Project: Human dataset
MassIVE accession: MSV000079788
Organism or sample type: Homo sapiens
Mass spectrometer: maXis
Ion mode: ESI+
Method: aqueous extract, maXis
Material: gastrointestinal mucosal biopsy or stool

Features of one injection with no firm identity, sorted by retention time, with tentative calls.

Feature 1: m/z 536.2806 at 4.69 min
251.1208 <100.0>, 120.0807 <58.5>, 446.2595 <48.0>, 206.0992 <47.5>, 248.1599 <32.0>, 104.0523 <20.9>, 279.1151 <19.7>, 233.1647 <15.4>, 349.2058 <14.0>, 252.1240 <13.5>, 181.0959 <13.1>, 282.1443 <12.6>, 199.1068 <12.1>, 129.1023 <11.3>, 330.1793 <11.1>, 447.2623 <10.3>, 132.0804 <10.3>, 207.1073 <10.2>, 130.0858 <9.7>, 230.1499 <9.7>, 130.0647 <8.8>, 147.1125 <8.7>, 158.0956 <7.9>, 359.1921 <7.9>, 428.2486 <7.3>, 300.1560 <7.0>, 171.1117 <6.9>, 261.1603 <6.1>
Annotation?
Low-mass fragments fit 158.0956 C11H12N+, 132.0804 C9H10N+, 130.0647 C9H8N+, 120.0807 C8H10N+. Possible markers: 120.0807 (phenylalanine immonium).

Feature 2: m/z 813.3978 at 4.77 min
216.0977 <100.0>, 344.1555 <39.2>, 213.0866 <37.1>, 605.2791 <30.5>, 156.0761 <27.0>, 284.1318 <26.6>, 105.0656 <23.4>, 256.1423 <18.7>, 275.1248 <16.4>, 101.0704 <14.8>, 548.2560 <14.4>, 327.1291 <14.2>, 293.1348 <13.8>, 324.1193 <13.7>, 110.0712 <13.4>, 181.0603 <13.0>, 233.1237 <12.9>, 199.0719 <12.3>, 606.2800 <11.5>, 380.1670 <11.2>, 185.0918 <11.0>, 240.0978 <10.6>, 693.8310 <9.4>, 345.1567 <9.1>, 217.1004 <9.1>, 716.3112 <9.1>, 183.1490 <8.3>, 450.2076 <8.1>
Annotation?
Low-mass fragments fit 156.0761 C6H10N3O2+, 105.0656 C3H9N2O2+, 101.0704 C4H9N2O+.

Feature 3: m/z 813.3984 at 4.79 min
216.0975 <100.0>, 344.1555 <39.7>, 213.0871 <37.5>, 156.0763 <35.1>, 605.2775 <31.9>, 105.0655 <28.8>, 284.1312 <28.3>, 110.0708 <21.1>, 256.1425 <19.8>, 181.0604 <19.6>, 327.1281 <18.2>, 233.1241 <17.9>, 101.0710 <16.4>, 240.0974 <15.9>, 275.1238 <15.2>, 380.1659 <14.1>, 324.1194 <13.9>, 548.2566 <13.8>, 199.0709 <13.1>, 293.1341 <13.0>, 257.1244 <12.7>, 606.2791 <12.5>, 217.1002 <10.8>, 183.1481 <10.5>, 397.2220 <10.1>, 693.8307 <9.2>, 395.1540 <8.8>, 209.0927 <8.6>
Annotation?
Low-mass fragments fit 110.0708 C5H8N3+, 105.0655 C3H9N2O2+, 101.0710 C4H9N2O+. Possible markers: 110.0708 (histidine immonium).

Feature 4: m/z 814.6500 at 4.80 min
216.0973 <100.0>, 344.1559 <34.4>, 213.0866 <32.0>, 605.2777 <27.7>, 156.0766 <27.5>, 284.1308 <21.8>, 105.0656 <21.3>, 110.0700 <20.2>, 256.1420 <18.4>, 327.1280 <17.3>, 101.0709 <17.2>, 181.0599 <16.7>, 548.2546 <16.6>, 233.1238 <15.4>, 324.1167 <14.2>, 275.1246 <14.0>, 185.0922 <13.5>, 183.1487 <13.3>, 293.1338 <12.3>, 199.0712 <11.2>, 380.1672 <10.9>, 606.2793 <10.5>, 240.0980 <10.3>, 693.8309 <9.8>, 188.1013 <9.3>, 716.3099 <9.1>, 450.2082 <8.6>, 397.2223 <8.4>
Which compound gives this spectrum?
Low-mass fragments fit 110.0700 C5H8N3+, 105.0656 C3H9N2O2+, 101.0709 C4H9N2O+. Possible markers: 110.0700 (histidine immonium).

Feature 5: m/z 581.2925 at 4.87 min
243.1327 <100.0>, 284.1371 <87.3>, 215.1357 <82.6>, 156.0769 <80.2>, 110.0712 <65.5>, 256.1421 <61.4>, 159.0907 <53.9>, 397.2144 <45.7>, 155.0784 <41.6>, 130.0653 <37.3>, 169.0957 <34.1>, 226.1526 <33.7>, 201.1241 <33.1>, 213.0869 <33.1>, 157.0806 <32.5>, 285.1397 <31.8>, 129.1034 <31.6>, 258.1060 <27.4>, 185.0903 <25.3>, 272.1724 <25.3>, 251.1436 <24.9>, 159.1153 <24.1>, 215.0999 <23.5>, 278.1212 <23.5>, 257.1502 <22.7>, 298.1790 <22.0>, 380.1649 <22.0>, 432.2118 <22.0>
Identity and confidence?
Low-mass fragments fit 159.0907 C10H11N2+, 130.0653 C9H8N+. Possible markers: 159.0907 (tryptophan immonium), 130.0653 (indole methylene).

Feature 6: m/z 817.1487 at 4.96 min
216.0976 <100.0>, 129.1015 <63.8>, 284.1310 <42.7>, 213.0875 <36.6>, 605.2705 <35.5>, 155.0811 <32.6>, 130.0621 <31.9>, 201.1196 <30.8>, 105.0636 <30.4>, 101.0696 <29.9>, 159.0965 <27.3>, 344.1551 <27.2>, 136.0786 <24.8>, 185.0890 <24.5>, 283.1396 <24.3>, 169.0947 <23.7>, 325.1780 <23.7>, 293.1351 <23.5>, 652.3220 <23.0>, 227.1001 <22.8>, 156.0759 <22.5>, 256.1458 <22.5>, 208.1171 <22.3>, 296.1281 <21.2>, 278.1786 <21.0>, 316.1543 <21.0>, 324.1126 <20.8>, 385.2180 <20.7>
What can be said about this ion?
Low-mass fragments fit 156.0759 C6H10N3O2+, 155.0811 C7H11N2O2+.

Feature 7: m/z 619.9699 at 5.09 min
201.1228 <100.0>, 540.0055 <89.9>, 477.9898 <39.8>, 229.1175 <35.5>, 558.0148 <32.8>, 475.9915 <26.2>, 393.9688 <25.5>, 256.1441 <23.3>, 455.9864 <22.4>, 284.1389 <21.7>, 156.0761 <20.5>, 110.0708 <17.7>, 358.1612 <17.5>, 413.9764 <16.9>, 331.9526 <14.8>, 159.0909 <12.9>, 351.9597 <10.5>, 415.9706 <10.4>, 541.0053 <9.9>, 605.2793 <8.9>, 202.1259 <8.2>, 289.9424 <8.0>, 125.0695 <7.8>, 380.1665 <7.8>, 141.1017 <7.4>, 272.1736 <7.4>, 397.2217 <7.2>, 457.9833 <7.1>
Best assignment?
Precursor loses HPO3 to 540.0055. Low-mass fragments fit 159.0909 C10H11N2+, 110.0708 C5H8N3+. Possible markers: 110.0708 (histidine immonium).

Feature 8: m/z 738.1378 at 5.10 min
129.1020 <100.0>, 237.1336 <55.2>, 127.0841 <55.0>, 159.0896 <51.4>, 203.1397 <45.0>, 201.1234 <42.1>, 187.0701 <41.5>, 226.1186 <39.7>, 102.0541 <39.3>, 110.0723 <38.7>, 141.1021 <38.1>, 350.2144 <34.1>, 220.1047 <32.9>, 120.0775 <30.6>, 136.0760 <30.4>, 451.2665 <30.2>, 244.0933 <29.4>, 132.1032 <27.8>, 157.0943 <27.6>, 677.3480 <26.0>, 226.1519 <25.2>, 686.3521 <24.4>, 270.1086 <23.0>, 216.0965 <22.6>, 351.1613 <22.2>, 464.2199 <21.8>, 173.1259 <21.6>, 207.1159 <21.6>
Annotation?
Low-mass fragments fit 141.1021 C7H13N2O+, 136.0760 C8H10NO+, 102.0541 C4H8NO2+. Possible markers: 136.0760 (tyrosine immonium).

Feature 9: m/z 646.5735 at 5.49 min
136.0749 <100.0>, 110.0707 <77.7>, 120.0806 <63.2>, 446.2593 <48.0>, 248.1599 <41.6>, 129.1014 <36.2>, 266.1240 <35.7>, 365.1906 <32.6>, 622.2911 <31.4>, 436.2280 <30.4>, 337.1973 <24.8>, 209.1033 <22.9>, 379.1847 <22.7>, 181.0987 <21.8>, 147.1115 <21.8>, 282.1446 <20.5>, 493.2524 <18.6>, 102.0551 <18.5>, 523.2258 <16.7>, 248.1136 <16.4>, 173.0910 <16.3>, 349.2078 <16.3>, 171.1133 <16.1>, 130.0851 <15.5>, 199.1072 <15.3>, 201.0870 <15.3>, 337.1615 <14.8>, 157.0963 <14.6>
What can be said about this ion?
Low-mass fragments fit 173.0910 C7H13N2O3+, 147.1115 C6H15N2O2+, 120.0806 C8H10N+, 110.0707 C5H8N3+, 102.0551 C4H8NO2+. Possible markers: 120.0806 (phenylalanine immonium), 110.0707 (histidine immonium).

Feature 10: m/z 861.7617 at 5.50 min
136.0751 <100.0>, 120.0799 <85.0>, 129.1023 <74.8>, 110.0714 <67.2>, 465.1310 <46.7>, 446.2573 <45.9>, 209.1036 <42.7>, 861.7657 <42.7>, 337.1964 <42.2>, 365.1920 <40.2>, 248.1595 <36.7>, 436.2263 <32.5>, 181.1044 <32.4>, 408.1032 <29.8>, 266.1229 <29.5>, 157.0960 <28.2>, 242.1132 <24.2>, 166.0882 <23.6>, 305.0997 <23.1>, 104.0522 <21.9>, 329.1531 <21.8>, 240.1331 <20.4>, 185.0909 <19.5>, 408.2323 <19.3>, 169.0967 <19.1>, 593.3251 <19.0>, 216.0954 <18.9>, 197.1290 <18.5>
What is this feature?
Low-mass fragments fit 120.0799 C8H10N+. Possible markers: 120.0799 (phenylalanine immonium).

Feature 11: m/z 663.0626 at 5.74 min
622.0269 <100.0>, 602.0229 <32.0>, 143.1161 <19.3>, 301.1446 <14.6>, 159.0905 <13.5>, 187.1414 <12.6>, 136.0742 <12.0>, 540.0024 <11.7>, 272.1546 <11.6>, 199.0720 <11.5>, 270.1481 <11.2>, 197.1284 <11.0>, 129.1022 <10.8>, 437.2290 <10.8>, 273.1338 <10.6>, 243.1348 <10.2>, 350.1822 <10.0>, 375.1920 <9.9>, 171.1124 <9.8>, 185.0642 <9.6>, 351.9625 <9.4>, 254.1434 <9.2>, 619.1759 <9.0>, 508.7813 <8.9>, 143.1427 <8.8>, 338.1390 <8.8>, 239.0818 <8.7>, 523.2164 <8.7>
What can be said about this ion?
Low-mass fragments fit 159.0905 C10H11N2+, 143.1427 C9H19O+.

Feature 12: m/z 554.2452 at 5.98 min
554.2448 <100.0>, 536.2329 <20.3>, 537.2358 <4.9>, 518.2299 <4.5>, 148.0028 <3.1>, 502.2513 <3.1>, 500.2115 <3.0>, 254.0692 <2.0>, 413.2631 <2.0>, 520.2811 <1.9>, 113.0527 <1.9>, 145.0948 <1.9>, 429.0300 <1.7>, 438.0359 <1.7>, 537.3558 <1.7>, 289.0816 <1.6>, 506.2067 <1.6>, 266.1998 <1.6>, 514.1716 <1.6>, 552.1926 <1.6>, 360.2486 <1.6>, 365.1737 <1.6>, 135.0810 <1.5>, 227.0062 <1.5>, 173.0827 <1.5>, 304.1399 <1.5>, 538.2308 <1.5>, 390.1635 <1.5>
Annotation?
Precursor loses H2O to 536.2329, 3 H2O to 500.2115.

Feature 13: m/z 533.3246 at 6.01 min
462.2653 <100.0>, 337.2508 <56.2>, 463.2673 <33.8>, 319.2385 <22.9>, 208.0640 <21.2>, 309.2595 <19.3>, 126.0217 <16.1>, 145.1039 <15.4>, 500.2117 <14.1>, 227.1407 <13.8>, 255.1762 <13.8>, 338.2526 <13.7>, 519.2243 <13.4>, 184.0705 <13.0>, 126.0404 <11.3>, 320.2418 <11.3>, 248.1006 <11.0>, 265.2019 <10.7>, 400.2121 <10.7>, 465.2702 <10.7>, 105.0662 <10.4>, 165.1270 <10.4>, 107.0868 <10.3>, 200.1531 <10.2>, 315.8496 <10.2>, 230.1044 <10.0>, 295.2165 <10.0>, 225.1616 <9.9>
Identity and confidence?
Likely Taurocholic acid, CC(CCC(=O)NCCS(=O)(=O)O)C1CCC2C3C(O)CC4CC(O)CCC4(C)C3CC(O)C12C or a close isomer (C26H45NO7S, [M+NH4]+). Likely class: Steroids and steroid derivatives.
Fragment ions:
  462.2653 C26H40NO4S+ (loss of H9NO3)
  400.2121 C20H34NO5S+
  309.2595 C20H37S+
  265.2019 C16H27NO2+•
  255.1762 C15H27OS+
  230.1044 C13H14N2O2+•
  208.0640 C7H14NO4S+
  165.1270 C11H17O+
  145.1039 C8H17S+
  126.0217 C2H8NO3S+
  105.0662 C3H9N2O2+

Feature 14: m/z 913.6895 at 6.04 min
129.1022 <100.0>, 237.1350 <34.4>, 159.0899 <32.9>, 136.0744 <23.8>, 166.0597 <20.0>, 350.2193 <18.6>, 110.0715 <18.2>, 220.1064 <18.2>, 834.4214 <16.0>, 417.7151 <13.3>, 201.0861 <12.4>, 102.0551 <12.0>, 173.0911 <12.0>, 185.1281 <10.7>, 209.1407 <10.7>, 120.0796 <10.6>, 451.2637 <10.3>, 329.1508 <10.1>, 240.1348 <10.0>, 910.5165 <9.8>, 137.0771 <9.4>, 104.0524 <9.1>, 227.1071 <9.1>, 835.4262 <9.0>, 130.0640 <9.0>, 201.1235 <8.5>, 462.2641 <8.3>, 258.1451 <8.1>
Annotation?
Low-mass fragments fit 173.0911 C7H13N2O3+, 130.0640 C9H8N+, 120.0796 C8H10N+, 102.0551 C4H8NO2+.

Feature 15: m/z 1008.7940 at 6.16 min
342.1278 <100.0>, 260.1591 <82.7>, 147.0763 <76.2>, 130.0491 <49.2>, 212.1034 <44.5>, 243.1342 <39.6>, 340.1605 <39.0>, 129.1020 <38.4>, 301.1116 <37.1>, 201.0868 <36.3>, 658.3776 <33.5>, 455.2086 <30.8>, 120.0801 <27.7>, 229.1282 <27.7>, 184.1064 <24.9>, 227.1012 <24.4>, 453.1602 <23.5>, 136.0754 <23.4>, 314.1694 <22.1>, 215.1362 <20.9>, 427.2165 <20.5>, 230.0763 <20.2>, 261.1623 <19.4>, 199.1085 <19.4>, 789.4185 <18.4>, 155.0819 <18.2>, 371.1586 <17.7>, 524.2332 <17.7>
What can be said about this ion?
Low-mass fragments fit 136.0754 C8H10NO+, 130.0491 C5H8NO3+, 120.0801 C8H10N+. Possible markers: 136.0754 (tyrosine immonium), 120.0801 (phenylalanine immonium).

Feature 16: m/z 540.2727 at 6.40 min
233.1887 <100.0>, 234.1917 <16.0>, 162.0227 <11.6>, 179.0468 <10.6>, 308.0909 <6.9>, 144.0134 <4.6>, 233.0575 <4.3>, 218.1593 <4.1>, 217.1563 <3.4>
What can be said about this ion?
Tentative composition C26H42N3O7S+. Likely class: Carboxylic acids and derivatives.
Fragment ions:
  308.0909 C10H18N3O6S+
  233.1887 C16H25O+
  144.0134 CH6NO7+

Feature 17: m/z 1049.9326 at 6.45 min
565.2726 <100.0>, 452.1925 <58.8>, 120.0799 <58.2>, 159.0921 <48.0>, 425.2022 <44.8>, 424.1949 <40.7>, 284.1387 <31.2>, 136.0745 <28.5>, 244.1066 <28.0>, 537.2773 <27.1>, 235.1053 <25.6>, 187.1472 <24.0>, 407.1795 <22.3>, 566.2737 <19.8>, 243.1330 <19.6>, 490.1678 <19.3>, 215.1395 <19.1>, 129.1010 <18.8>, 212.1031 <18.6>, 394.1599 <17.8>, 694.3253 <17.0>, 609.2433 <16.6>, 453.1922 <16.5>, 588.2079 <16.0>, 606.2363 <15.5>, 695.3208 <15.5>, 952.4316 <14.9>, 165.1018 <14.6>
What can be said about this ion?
Low-mass fragments fit 165.1018 C9H13N2O+, 120.0799 C8H10N+. Possible markers: 120.0799 (phenylalanine immonium).

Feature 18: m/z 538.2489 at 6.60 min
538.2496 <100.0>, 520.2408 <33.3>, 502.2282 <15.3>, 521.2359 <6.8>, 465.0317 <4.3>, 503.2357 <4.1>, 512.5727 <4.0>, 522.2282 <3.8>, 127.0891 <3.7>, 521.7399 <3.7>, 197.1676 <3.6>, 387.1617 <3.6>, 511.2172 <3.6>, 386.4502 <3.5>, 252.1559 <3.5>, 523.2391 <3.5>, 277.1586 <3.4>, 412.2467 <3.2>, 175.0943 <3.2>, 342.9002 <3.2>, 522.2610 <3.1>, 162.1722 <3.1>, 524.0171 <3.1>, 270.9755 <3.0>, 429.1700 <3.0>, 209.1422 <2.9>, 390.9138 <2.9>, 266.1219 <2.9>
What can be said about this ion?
Precursor loses 2 H2O to 502.2282. Ranked ion formulas (unconfirmed): C30H34F2N3O4+, score 0.17.

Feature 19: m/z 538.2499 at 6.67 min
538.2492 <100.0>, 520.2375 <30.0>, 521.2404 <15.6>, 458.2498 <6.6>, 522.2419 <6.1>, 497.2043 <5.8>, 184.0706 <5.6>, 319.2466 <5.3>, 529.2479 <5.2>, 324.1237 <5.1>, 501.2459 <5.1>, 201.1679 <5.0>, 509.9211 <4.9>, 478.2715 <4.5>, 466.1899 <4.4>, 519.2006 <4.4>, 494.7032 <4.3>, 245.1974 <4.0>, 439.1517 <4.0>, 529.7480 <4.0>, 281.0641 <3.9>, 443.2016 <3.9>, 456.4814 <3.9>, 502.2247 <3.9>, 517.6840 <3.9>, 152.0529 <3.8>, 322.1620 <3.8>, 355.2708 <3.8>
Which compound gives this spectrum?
Precursor loses H2O to 520.2375.
